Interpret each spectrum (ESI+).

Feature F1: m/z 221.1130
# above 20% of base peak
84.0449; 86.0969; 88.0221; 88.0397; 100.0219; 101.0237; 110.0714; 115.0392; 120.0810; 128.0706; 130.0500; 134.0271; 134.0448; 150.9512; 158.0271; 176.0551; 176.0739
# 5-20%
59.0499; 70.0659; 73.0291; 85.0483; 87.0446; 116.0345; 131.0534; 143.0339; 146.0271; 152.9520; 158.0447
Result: Ion formula probably C8H17N2O5+. A better scan would help confirm this. RT = 19 s

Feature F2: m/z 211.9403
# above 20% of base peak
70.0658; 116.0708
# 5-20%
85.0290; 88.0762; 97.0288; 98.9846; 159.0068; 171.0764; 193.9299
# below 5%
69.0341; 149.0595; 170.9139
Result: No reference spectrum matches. No formula scored well. RT = 19 s

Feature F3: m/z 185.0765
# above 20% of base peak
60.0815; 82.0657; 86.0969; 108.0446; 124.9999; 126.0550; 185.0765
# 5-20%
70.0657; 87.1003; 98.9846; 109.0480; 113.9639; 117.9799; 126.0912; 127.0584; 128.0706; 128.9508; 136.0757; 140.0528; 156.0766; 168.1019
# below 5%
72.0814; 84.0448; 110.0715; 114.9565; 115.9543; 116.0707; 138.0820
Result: The ion is C5H15NO4P+. What was isolated is the M+1 isotope of that ion. RT = 19 s

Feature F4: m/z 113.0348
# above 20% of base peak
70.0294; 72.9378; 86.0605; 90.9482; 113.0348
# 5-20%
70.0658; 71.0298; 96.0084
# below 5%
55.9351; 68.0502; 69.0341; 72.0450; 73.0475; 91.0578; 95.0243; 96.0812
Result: Ion formula probably C4H5N2O2+. RT = 20 s

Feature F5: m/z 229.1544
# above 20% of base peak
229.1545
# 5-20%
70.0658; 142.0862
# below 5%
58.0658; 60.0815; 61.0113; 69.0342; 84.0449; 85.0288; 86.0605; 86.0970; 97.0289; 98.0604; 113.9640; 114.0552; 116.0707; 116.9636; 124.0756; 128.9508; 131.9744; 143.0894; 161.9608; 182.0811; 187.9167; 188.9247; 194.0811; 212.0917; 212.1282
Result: [M]+ of C11H21N2O3, probably Tmap, CC(C(=O)N1CCCC1C(=O)[O-])[N+](C)(C)C. RT = 20 s.
Ranked candidates for C11H20N2O3 [M]+: Tmap, CC(C(=O)N1CCCC1C(=O)[O-])[N+](C)(C)C: 0.76; not listed: 0.24
Peaks: 58.0658 = C3H8N+ (C8H13NO3 lost); 60.0815 = C3H10N+ protonated trimethylamine; 69.0342 = C4H5O+ (C7H16N2O2 lost); 70.0658 = C4H8N+ pyrrolinium (proline/pyrrolidine immonium); 84.0449 = C4H6NO+ (C7H15NO2 lost); 85.0288 = C4H5O2+ (C7H16N2O lost); 86.0605 = C4H8NO+ (C7H13NO2 lost); 86.0970 = C5H12N+ (C6H9NO3 lost); 97.0289 = C5H5O2+ (C6H16N2O lost); 98.0604 = C5H8NO+ (C6H13NO2 lost); 114.0552 = C5H8NO2+ (C6H13NO lost); 116.0707 = C5H10NO2+ (C6H11NO lost); 124.0756 = C7H10NO+ (C4H11NO2 lost); 142.0862 = C7H12NO2+ (C4H9NO lost); 212.1282 = C11H18NO3+ (NH3 lost); 229.1545 = precursor

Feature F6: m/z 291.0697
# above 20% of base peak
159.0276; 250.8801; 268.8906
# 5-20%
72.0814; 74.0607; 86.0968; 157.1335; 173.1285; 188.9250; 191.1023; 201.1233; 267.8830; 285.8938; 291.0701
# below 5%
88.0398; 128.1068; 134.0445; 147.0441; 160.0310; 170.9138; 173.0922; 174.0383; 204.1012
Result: The ion is C10H12N4NaO5+. Some main peaks are unassigned, so the spectrum may be mixed. RT = 23 s

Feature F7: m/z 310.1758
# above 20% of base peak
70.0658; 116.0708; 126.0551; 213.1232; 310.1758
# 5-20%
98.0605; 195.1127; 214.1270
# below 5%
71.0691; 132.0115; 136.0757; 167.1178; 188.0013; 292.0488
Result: Likely Pro-Pro-Pro, O=C(O)C1CCCN1C(=O)C1CCCN1C(=O)C1CCCN1 or a close isomer (C15H23N3O4, [M+H]+). RT = 25 s.
Ranked candidates for C15H23N3O4 [M+H]+: Pro-Pro-Pro, O=C(O)C1CCCN1C(=O)C1CCCN1C(=O)C1CCCN1: 0.78; not listed: 0.22
Peaks: 70.0658 = C4H8N+; 98.0605 = C5H8NO+; 116.0708 = C5H10NO2+ (C10H14N2O2 lost); 126.0551 = C6H8NO2+ (C9H16N2O2 lost); 136.0757 = C8H10NO+ (C7H14N2O3 lost); 167.1178 = C9H15N2O+ (C6H9NO3 lost); 195.1127 = C10H15N2O2+ (C5H9NO2 lost); 213.1232 = C10H17N2O3+ (C5H7NO lost); 310.1758 = precursor

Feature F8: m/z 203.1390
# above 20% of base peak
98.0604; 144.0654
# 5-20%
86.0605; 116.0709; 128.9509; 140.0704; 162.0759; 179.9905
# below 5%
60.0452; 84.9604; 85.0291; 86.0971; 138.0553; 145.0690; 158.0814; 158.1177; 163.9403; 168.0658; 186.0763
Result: Ion formula probably C9H19N2O3+. RT = 26 s.
Peaks: 86.0605 = C4H8NO+ (C5H11NO2 lost); 86.0971 = C5H12N+ (C4H7NO3 lost); 98.0604 = C5H8NO+ (C4H11NO2 lost); 116.0709 = C5H10NO2+ (C4H9NO lost); 140.0704 = C7H10NO2+ (C2H9NO lost); 144.0654 = C6H10NO3+ (C3H9N lost); 158.0814 = C7H12NO3+ (C2H7N lost); 158.1177 = C8H16NO2+ (CH3NO lost)

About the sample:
Sample origin: Homo sapiens
Acquired on: Q Exactive
Study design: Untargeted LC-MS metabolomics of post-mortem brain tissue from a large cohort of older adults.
Material: brain tissue
Project: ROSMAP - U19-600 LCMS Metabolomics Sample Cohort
